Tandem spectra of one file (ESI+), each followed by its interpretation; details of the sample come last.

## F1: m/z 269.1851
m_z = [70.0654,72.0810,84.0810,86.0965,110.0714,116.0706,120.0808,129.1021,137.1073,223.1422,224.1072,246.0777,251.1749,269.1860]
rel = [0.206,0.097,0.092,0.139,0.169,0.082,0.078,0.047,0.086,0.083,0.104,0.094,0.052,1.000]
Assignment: Precursor loses H2O to 251.1749. Low-mass fragments fit 137.1073 C8H13N2+, 129.1021 C6H13N2O+, 120.0808 C8H10N+, 116.0706 C5H10NO2+, 86.0965 C5H12N+, 84.0810 C5H10N+, 72.0810 C4H10N+, 70.0654 C4H8N+. Possible markers: 120.0808 (phenylalanine immonium), 86.0965 (leucine or isoleucine immonium), 84.0810 (lysine or pipecolate immonium). Formula: undetermined. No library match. RT = 155 s

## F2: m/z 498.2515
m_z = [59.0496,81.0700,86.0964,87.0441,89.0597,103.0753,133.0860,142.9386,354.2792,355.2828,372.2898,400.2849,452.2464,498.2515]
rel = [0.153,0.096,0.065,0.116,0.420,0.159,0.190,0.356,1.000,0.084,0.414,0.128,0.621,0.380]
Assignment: Precursor loses CH2O2 to 452.2464. Tentative formulas, best first: C25H40NO7S+ (90% of fragment height). Under C25H40NO7S+: assigned ions: 452.2464 C24H38NO5S+, 400.2849 C25H38NO3+, 372.2898 C24H38NO2+, 354.2792 C24H36NO+, 103.0753 C5H11O2+, 87.0441 C4H7O2+, 86.0964 C5H12N+, 81.0700 C6H9+, 59.0496 C3H7O+. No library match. RT = 224 s

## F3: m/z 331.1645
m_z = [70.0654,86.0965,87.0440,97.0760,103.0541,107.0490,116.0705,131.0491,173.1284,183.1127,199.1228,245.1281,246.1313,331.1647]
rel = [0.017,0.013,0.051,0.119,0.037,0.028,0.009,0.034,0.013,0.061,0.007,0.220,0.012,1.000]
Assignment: Likely formula C18H22N2O4 ([M+H]+, ion C18H23N2O4+). A better scan would help confirm this. Confidence 0.84. RT = 165 s.
Assigned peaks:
- 70.0654 C4H8N+
- 86.0965 C5H12N+
- 87.0440 C4H7O2+
- 97.0760 C5H9N2+
- 103.0541 C8H7+
- 107.0490 C7H7O+
- 131.0491 C9H7O+
- 173.1284 C8H17N2O2+
- 183.1127 C9H15N2O2+
- 245.1281 C14H17N2O2+
- 331.1647 precursor

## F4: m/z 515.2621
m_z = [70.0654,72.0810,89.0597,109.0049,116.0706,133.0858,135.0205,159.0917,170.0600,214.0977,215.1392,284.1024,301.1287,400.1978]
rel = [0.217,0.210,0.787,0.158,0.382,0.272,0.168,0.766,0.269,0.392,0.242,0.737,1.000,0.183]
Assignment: Best ion formula, uncertain: C25H35N6O6+. Confidence 0.59. RT = 188 s.
Assigned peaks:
- 70.0654 C4H8N+
- 72.0810 C4H10N+
- 116.0706 C5H10NO2+
- 159.0917 C10H11N2+
- 170.0600 C11H8NO+
- 214.0977 C12H12N3O+
- 215.1392 C10H19N2O3+
- 284.1024 C15H14N3O3+
- 301.1287 C15H17N4O3+
- 400.1978 C20H26N5O4+

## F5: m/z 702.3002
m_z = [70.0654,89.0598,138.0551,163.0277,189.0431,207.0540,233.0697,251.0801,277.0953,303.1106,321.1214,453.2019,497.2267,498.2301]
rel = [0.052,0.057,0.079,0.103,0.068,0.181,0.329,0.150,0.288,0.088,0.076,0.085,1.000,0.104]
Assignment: Low-mass fragments fit 138.0551 C7H8NO2+, 89.0598 C4H9O2+, 70.0654 C4H8N+. Tentative formulas, best first: C29H54NO14P2+ (100% of fragment height). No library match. RT = 165 s

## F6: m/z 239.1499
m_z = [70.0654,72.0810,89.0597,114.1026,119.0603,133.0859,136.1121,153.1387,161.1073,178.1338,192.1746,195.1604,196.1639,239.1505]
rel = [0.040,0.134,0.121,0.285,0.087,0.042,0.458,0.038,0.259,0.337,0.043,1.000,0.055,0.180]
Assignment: Likely formula C11H18N4O2 ([M+H]+, ion C11H19N4O2+). Confidence 0.72. RT = 173 s.
Assigned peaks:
- 70.0654 C4H8N+
- 72.0810 C4H10N+
- 114.1026 C5H12N3+
- 119.0603 C7H7N2+
- 136.1121 C9H14N+
- 161.1073 C10H13N2+
- 178.1338 C10H16N3+
- 195.1604 C10H19N4+
- 239.1505 precursor

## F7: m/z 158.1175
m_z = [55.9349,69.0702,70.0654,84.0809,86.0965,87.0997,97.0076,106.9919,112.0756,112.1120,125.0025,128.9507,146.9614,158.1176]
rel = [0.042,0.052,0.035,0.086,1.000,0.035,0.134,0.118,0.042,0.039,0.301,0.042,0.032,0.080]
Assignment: Likely formula C8H15NO2 ([M+H]+, ion C8H16NO2+). A better scan would help confirm this. Confidence 0.82. RT = 146 s.
Assigned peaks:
- 69.0702 C5H9+
- 84.0809 C5H10N+
- 86.0965 C5H12N+
- 112.0756 C6H10NO+
- 158.1176 precursor

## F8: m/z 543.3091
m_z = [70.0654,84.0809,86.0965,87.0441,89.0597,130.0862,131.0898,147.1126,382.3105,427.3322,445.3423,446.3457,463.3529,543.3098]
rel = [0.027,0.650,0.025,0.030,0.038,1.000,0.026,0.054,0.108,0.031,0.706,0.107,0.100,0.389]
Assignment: Best ion formula, uncertain: C27H47N2O7S+. Another ion of the same compound would help confirm this. Confidence 0.58. RT = 206 s.
Assigned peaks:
- 84.0809 C5H10N+
- 130.0862 C6H12NO2+
- 147.1126 C6H15N2O2+
- 382.3105 C26H40NO+
- 445.3423 C27H45N2O3+
- 463.3529 C27H47N2O4+
- 543.3098 precursor

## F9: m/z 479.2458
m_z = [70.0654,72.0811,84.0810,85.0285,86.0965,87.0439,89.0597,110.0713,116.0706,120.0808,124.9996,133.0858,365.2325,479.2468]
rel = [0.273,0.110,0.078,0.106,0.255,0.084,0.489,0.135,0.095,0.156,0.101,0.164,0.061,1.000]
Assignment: Low-mass fragments fit 120.0808 C8H10N+, 116.0706 C5H10NO2+, 110.0713 C5H8N3+, 89.0597 C4H9O2+, 87.0439 C4H7O2+, 86.0965 C5H12N+, 85.0285 C4H5O2+, 84.0810 C5H10N+, 72.0811 C4H10N+, 70.0654 C4H8N+. Possible markers: 120.0808 (phenylalanine immonium), 110.0713 (histidine immonium), 89.0597 (polyethylene glycol unit). Tentative formulas, best first: C18H35N6O9+ (91% of fragment height). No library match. RT = 180 s

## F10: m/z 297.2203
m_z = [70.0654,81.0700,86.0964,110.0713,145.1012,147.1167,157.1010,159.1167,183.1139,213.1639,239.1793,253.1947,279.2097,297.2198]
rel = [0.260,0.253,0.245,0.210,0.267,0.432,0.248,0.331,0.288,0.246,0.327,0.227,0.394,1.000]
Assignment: Precursor loses H2O to 279.2097. Low-mass fragments fit 159.1167 C12H15+, 157.1010 C12H13+, 147.1167 C11H15+, 145.1012 C11H13+, 86.0964 C5H12N+, 81.0700 C6H9+, 70.0654 C4H8N+. Possible markers: 86.0964 (leucine or isoleucine immonium), 70.0654 (proline immonium). Formula: undetermined. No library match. RT = 223 s

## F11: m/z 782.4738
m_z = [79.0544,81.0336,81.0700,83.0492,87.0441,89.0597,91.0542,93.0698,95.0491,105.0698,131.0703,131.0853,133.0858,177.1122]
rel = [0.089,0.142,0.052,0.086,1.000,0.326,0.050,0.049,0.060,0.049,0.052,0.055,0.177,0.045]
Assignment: Low-mass fragments fit 131.0853 C10H11+, 131.0703 C6H11O3+, 95.0491 C6H7O+, 89.0597 C4H9O2+, 87.0441 C4H7O2+, 83.0492 C5H7O+, 81.0700 C6H9+, 81.0336 C5H5O+, 79.0544 C6H7+. Possible markers: 89.0597 (polyethylene glycol unit). Formula: undetermined. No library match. RT = 218 s

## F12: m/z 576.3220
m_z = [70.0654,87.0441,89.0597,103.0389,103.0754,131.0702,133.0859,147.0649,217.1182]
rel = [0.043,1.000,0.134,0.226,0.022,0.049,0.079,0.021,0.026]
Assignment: Tentatively CC(=O)OCCOCCOCCOCCOCCOCCOCCOCCOCCOCCOCC(=O)O (C24H46O14, [M+NH4]+). Likely class: Carboxylic acids and derivatives. Confidence 0.51. RT = 198 s.
Assigned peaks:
- 87.0441 C4H7O2+
- 89.0597 C4H9O2+
- 103.0389 C4H7O3+
- 131.0702 C6H11O3+
Structure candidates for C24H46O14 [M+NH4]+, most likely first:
- CC(=O)OCCOCCOCCOCCOCCOCCOCCOCCOCCOCCOCC(=O)O, p=0.51
- O=CCOCCOCCOCCOCCOCCOCCOCCOCCOCCOCCOCC(=O)O, p=0.06
- other, p=0.43

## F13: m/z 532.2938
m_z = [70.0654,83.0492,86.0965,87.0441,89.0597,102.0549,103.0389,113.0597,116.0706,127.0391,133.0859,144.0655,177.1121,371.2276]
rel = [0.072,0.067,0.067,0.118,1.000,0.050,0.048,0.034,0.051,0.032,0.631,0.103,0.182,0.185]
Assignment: Likely formula C22H42O13 ([M+NH4]+, ion C22H46NO13+). A better scan would help confirm this. Confidence 0.79. RT = 169 s.
Assigned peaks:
- 83.0492 C5H7O+
- 87.0441 C4H7O2+
- 89.0597 C4H9O2+
- 103.0389 C4H7O3+
- 177.1121 C8H17O4+
- 371.2276 C16H35O9+
Structure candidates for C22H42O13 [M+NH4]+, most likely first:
- COC(=O)CCOCCOCCOCCOCCOCCOCCOCCOCCOCC(=O)O, p=0.19
- O=CCOCCOCCOCCOCCOCCOCCOCCOCCOCCOCC(=O)O, p=0.10
- CC(=O)OCCOCCOCCOCCOCCOCCOCCOCCOCCOCC(=O)O, p=0.06
- other, p=0.65

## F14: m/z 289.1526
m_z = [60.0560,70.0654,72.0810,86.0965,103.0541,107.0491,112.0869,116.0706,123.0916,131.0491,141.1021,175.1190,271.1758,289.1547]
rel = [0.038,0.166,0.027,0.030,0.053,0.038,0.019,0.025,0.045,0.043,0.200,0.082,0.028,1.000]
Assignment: Likely formula C16H20N2O3 ([M+H]+, ion C16H21N2O3+). Confidence 0.73. RT = 144 s.
Assigned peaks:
- 70.0654 C4H8N+
- 72.0810 C4H10N+
- 86.0965 C5H12N+
- 103.0541 C8H7+
- 107.0491 C7H7O+
- 116.0706 C5H10NO2+
- 123.0916 C7H11N2+
- 131.0491 C9H7O+
- 141.1021 C7H13N2O+
- 289.1547 precursor

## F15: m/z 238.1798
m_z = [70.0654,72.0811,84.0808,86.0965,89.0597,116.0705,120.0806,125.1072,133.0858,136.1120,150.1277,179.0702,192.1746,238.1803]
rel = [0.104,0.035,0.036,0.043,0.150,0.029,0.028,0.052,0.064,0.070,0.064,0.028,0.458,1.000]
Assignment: Likely formula C14H23NO2 ([M+H]+, ion C14H24NO2+). Confidence 0.82. RT = 179 s.
Assigned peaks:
- 70.0654 C4H8N+
- 72.0811 C4H10N+
- 84.0808 C5H10N+
- 86.0965 C5H12N+
- 116.0705 C5H10NO2+
- 120.0806 C8H10N+
- 136.1120 C9H14N+
- 150.1277 C10H16N+
- 192.1746 C13H22N+
- 238.1803 precursor

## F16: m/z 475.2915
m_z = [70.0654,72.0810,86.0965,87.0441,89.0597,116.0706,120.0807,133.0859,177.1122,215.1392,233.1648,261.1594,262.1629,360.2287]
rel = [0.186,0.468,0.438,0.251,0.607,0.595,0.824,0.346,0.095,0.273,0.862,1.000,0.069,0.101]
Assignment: Likely formula C25H38N4O5 ([M+H]+, ion C25H39N4O5+). Confidence 0.79. RT = 208 s.
Assigned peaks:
- 70.0654 C4H8N+
- 72.0810 C4H10N+
- 86.0965 C5H12N+
- 87.0441 C4H7O2+
- 116.0706 C5H10NO2+
- 120.0807 C8H10N+
- 215.1392 C10H19N2O3+
- 233.1648 C14H21N2O+
- 261.1594 C15H21N2O2+
- 360.2287 C20H30N3O3+

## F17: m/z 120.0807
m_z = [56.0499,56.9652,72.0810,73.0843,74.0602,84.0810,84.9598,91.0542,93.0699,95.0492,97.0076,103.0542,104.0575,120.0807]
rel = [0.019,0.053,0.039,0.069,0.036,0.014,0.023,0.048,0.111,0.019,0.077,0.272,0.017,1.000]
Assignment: The ion is C8H10N+. A better scan would help confirm this. Confidence 0.98. RT = 152 s.
Assigned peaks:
- 56.0499 C3H6N+
- 91.0542 C7H7+
- 93.0699 C7H9+
- 103.0542 C8H7+
- 120.0807 precursor

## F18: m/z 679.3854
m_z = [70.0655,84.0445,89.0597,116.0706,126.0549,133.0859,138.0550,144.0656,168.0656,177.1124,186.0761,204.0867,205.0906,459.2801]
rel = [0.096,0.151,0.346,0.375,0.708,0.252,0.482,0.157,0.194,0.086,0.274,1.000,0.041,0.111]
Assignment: Likely formula C28H55NO16 ([M+NH4]+, ion C28H59N2O16+). Likely class: Organooxygen compounds. Confidence 0.89. RT = 160 s.
Assigned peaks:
- 70.0655 C4H8N+
- 84.0445 C4H6NO+
- 89.0597 C4H9O2+
- 116.0706 C5H10NO2+
- 126.0549 C6H8NO2+
- 138.0550 C7H8NO2+
- 144.0656 C6H10NO3+
- 168.0656 C8H10NO3+
- 177.1124 C8H17O4+
- 186.0761 C8H12NO4+
- 204.0867 C8H14NO5+
- 459.2801 C20H43O11+
Structure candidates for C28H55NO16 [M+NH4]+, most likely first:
- CC(=O)NC1C(OCCOCCOCCOCCOCCOCCOCCOCCOCCOCCO)OC(CO)C(O)C1O (in silico), p=0.15
- CC(=O)NCC1OC(OCCOCCOCCOCCOCCOCCOCCOCCOCCOCCO)C(O)C(O)C1O (in silico), p=0.03
- other, p=0.82

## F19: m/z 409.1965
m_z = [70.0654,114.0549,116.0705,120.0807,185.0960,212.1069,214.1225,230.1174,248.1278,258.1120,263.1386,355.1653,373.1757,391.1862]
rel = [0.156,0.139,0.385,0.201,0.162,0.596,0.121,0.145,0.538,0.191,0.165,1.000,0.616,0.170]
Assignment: Likely formula C20H28N2O7 ([M+H]+, ion C20H29N2O7+). Likely class: Carboxylic acids and derivatives. Confidence 0.87. RT = 154 s.
Assigned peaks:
- 70.0654 C4H8N+
- 114.0549 C5H8NO2+
- 116.0705 C5H10NO2+
- 120.0807 C8H10N+
- 185.0960 C13H13O+
- 212.1069 C14H14NO+
- 214.1225 C14H16NO+
- 230.1174 C14H16NO2+
- 248.1278 C14H18NO3+
- 258.1120 C15H16NO3+
- 263.1386 C14H19N2O3+
- 355.1653 C20H23N2O4+
- 373.1757 C20H25N2O5+
- 391.1862 C20H27N2O6+

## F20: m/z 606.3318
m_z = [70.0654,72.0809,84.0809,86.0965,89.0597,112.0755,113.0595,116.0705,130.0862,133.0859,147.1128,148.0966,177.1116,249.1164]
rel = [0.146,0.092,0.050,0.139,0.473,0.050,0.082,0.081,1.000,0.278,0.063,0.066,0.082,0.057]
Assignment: Low-mass fragments fit 148.0966 C6H14NO3+, 147.1128 C6H15N2O2+, 130.0862 C6H12NO2+, 116.0705 C5H10NO2+, 89.0597 C4H9O2+, 86.0965 C5H12N+, 84.0809 C5H10N+, 72.0809 C4H10N+, 70.0654 C4H8N+. Possible markers: 89.0597 (polyethylene glycol unit). Formula: undetermined. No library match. RT = 164 s

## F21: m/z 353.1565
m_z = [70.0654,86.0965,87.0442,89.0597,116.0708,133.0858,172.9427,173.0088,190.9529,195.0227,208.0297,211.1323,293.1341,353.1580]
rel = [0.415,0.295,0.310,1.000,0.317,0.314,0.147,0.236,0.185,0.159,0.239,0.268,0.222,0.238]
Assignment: Low-mass fragments fit 173.0088 C6H5O6+, 116.0708 C5H10NO2+, 89.0597 C4H9O2+, 87.0442 C4H7O2+, 86.0965 C5H12N+, 70.0654 C4H8N+. Possible markers: 89.0597 (polyethylene glycol unit), 86.0965 (leucine or isoleucine immonium), 70.0654 (proline immonium). Formula: undetermined. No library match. RT = 176 s

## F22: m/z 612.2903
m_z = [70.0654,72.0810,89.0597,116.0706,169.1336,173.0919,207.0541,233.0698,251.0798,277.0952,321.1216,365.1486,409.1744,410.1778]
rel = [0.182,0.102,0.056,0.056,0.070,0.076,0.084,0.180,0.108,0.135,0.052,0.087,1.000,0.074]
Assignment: Low-mass fragments fit 173.0919 C7H13N2O3+, 169.1336 C9H17N2O+, 116.0706 C5H10NO2+, 89.0597 C4H9O2+, 72.0810 C4H10N+, 70.0654 C4H8N+. Possible markers: 70.0654 (proline immonium). Formula: undetermined. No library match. RT = 147 s

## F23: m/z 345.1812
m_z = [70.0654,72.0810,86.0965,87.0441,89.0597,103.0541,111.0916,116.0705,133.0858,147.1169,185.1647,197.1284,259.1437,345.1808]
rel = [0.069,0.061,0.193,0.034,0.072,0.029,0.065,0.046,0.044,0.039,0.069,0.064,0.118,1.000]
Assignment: Best ion formula, uncertain: C19H25N2O4+. A better scan would help confirm this. Confidence 0.89. RT = 173 s.
Assigned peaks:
- 70.0654 C4H8N+
- 72.0810 C4H10N+
- 86.0965 C5H12N+
- 87.0441 C4H7O2+
- 103.0541 C8H7+
- 111.0916 C6H11N2+
- 116.0705 C5H10NO2+
- 147.1169 C11H15+
- 197.1284 C10H17N2O2+
- 259.1437 C15H19N2O2+
- 345.1808 precursor

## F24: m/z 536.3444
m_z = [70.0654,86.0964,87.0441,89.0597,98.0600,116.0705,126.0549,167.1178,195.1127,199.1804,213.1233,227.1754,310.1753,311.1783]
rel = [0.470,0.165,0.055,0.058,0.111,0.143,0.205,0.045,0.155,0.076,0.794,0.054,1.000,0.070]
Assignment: Likely formula C27H45N5O6 ([M+H]+, ion C27H46N5O6+). Likely class: Polypeptides. Confidence 0.73. RT = 167 s.
Assigned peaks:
- 70.0654 C4H8N+
- 86.0964 C5H12N+
- 87.0441 C4H7O2+
- 98.0600 C5H8NO+
- 116.0705 C5H10NO2+
- 126.0549 C6H8NO2+
- 167.1178 C9H15N2O+
- 195.1127 C10H15N2O2+
- 199.1804 C11H23N2O+
- 213.1233 C10H17N2O3+
- 227.1754 C12H23N2O2+
- 310.1753 C15H24N3O4+

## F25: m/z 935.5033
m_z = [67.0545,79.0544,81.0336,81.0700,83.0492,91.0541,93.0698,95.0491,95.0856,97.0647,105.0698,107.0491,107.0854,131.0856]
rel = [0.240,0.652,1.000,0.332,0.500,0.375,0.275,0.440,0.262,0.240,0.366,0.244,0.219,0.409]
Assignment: Best ion formula, uncertain: C42H72N8NaO14+. Another ion of the same compound would help confirm this. Confidence 0.64. RT = 212 s.
Assigned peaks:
- 67.0545 C5H7+
- 79.0544 C6H7+
- 81.0336 C5H5O+
- 81.0700 C6H9+
- 83.0492 C5H7O+
- 91.0541 C7H7+
- 93.0698 C7H9+
- 95.0491 C6H7O+
- 95.0856 C7H11+
- 97.0647 C6H9O+
- 105.0698 C8H9+
- 107.0491 C7H7O+
- 107.0854 C8H11+
- 131.0856 C10H11+

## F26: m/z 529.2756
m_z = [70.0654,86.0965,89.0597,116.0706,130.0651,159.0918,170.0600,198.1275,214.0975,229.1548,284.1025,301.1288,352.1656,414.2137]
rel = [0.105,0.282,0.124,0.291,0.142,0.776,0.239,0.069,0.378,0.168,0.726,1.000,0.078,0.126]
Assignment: Likely formula C26H36N6O6 ([M+H]+, ion C26H37N6O6+). Confidence 0.71. RT = 204 s.
Assigned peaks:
- 70.0654 C4H8N+
- 86.0965 C5H12N+
- 116.0706 C5H10NO2+
- 130.0651 C9H8N+
- 159.0918 C10H11N2+
- 170.0600 C11H8NO+
- 198.1275 C14H16N+
- 214.0975 C12H12N3O+
- 229.1548 C11H21N2O3+
- 284.1025 C15H14N3O3+
- 301.1288 C15H17N4O3+
- 352.1656 C20H22N3O3+
- 414.2137 C21H28N5O4+

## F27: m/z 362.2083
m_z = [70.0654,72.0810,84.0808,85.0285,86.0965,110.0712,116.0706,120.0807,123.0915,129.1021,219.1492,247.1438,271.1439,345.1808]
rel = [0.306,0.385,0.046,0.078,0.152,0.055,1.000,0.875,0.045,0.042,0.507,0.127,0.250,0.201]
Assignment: Tentatively Val-Phe-Pro, CC(C)C(N)C(=O)NC(Cc1ccccc1)C(=O)N1CCCC1C(=O)O or a related isomer (C19H27N3O4, [M+H]+). Likely class: Carboxylic acids and derivatives. Confidence 0.51. RT = 148 s.
Assigned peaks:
- 70.0654 C4H8N+
- 72.0810 C4H10N+
- 84.0808 C5H10N+
- 85.0285 C4H5O2+
- 86.0965 C5H12N+
- 110.0712 C5H8N3+
- 116.0706 C5H10NO2+
- 120.0807 C8H10N+
- 123.0915 C7H11N2+
- 129.1021 C6H13N2O+
- 219.1492 C13H19N2O+
- 247.1438 C14H19N2O2+
- 271.1439 C16H19N2O2+
- 345.1808 C19H25N2O4+
Structure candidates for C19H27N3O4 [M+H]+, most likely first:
- Val-Phe-Pro, CC(C)C(N)C(=O)NC(Cc1ccccc1)C(=O)N1CCCC1C(=O)O, p=0.43
- other, p=0.57

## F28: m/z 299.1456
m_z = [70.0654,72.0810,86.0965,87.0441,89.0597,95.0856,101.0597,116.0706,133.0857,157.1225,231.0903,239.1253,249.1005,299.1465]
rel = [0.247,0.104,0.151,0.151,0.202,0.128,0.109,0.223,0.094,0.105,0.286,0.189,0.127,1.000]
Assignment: Precursor loses C2H4O2 to 239.1253. Low-mass fragments fit 157.1225 C9H17O2+, 116.0706 C5H10NO2+, 101.0597 C5H9O2+, 95.0856 C7H11+, 89.0597 C4H9O2+, 87.0441 C4H7O2+, 86.0965 C5H12N+, 72.0810 C4H10N+, 70.0654 C4H8N+. Possible markers: 89.0597 (polyethylene glycol unit), 86.0965 (leucine or isoleucine immonium), 70.0654 (proline immonium). Formula: undetermined. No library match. RT = 198 s

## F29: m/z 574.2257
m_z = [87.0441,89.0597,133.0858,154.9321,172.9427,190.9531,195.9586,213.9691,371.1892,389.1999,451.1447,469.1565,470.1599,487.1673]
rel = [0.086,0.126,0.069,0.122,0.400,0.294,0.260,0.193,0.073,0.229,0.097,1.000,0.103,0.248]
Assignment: Low-mass fragments fit 89.0597 C4H9O2+, 87.0441 C4H7O2+. Formula: undetermined. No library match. RT = 223 s

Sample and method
Organism or sample type: Homo sapiens
Instrument: Q Exactive
Study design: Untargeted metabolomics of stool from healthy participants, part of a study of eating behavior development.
Extract: ethanol-water (9:1)
Clinical group: healthy
Method: C18 RP-UHPLC, Q Exactive, positive mode
Material: stool
Study: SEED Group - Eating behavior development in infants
Tags: Metabolomics
